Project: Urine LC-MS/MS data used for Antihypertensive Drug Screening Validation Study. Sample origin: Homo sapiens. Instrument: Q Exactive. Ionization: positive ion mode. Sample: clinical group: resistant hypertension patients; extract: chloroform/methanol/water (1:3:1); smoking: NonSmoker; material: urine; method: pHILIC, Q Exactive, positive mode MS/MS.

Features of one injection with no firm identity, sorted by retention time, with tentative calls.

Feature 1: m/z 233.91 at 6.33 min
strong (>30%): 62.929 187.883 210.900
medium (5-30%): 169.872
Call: Reads as inorganic or metal-containing ion. Estimated probability 0.80.

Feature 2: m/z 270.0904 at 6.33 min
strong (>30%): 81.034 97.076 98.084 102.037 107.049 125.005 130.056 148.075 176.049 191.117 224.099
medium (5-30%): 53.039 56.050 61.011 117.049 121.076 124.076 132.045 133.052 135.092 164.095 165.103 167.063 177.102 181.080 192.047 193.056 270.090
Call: Fragments with one fitting formula: 165.103 C9H13N2O+, 135.092 C8H11N2+, 124.076 C7H10NO+, 121.076 C7H9N2+, 107.049 C7H7O+, 97.076 C5H9N2+, 81.034 C5H5O+, 56.050 C3H6N+, 53.039 C4H5+. No formula scored well. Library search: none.

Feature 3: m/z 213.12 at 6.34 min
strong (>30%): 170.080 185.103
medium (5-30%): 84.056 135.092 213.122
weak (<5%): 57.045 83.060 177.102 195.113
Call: No formula scored well. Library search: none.

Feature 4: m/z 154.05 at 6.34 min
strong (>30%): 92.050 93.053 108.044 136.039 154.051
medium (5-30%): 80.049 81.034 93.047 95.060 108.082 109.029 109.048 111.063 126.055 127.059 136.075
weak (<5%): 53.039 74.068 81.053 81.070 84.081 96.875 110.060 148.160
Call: Fragments with one fitting formula: 126.055 C6H8NO2+, 110.060 C6H8NO+, 109.029 C6H5O2+, 108.044 C6H6NO+, 92.050 C6H6N+, 81.034 C5H5O+, 80.049 C5H6N+, 53.039 C4H5+. No formula scored well. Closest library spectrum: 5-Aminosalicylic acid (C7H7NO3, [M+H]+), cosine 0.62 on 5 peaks; too weak to name it.

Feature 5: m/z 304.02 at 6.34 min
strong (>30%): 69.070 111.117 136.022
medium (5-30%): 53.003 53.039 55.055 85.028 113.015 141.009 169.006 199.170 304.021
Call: Fragments with one fitting formula: 85.028 C4H5O2+, 69.070 C5H9+, 55.055 C4H7+, 53.039 C4H5+. No formula scored well. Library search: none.

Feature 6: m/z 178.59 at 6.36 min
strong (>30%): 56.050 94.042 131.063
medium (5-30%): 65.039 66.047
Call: No formula scored well. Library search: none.

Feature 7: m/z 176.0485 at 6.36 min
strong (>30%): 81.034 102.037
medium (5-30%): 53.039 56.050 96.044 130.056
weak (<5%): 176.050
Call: Fragments with one fitting formula: 96.044 C5H6NO+, 81.034 C5H5O+, 56.050 C3H6N+, 53.039 C4H5+. No formula scored well. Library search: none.

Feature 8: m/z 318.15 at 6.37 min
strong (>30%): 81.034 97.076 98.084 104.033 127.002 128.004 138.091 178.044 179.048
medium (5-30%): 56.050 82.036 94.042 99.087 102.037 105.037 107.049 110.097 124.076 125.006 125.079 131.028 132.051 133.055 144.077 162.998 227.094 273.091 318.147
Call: Fragments with one fitting formula: 144.077 C5H10N3O2+, 138.091 C8H12NO+, 124.076 C7H10NO+, 110.097 C7H12N+, 107.049 C7H7O+, 97.076 C5H9N2+, 81.034 C5H5O+, 56.050 C3H6N+. No formula scored well. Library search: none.

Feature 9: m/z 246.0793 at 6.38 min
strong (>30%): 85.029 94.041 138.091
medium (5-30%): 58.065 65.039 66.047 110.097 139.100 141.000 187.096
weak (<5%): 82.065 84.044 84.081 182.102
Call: Fragments with one fitting formula: 110.097 C7H12N+, 85.029 C4H5O2+, 65.039 C5H5+, 58.065 C3H8N+. No formula scored well. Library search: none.

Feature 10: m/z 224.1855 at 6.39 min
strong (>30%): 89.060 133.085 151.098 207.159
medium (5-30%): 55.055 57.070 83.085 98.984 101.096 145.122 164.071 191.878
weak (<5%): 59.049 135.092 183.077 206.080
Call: Fragments with one fitting formula: 151.098 C7H11N4+. No formula scored well. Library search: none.

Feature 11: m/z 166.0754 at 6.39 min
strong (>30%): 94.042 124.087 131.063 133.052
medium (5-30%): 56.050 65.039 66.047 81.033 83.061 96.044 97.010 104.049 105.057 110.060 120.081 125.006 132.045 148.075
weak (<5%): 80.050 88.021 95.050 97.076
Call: Fragments with one fitting formula: 96.044 C5H6NO+, 56.050 C3H6N+. No formula scored well. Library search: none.

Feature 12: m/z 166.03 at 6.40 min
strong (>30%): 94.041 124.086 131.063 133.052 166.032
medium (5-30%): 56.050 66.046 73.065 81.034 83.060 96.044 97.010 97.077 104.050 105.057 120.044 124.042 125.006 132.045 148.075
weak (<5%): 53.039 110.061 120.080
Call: Fragments with one fitting formula: 120.044 C7H6NO+, 104.050 C7H6N+. No formula scored well. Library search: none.

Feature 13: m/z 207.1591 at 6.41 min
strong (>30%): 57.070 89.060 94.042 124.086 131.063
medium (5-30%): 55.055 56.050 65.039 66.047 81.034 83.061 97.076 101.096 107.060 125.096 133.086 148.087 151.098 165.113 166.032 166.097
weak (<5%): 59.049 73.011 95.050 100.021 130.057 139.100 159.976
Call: Fragments with one fitting formula: 165.113 C8H13N4+, 151.098 C7H11N4+, 148.087 C8H10N3+, 133.086 C6H13O3+, 124.086 C6H10N3+, 107.060 C6H7N2+, 101.096 C6H13O+, 97.076 C5H9N2+, 89.060 C4H9O2+, 83.061 C4H7N2+, 57.070 C4H9+, 56.050 C3H6N+. Commonly read as 133.086 (polyethylene glycol unit), 89.060 (polyethylene glycol unit), though other structures fit. No formula scored well. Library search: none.

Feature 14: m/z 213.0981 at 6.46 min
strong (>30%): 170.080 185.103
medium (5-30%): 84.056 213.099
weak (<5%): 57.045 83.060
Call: Fragments with one fitting formula: 84.056 C3H6N3+. No formula scored well. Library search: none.

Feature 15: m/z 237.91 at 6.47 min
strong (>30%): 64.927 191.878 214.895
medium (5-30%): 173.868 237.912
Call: Reads as inorganic or metal-containing ion. Estimated probability 0.80.

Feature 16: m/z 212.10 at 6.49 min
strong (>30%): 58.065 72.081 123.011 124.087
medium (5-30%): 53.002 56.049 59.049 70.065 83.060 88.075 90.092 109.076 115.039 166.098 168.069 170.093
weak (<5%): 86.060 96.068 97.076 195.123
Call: Fragments with one fitting formula: 115.039 C5H7O3+, 90.092 C4H12NO+, 88.075 C4H10NO+, 83.060 C4H7N2+, 72.081 C4H10N+, 70.065 C4H8N+, 59.049 C3H7O+, 58.065 C3H8N+, 56.049 C3H6N+. No formula scored well. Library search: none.

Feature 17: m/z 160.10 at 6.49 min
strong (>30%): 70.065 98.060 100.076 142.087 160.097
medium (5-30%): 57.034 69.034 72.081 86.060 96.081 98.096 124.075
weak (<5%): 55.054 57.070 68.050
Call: No formula scored well. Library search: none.

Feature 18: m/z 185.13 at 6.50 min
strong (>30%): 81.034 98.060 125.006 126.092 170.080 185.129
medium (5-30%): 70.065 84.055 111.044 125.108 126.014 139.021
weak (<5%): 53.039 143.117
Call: Fragments with one fitting formula: 126.092 C7H12NO+, 125.108 C7H13N2+, 111.044 C6H7O2+, 98.060 C5H8NO+, 81.034 C5H5O+, 70.065 C4H8N+. Commonly read as 70.065 (proline immonium), though other structures fit. No formula scored well. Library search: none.

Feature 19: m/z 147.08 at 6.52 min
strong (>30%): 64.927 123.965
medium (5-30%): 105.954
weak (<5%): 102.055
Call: Reads as inorganic or metal-containing ion. Estimated probability 0.80.
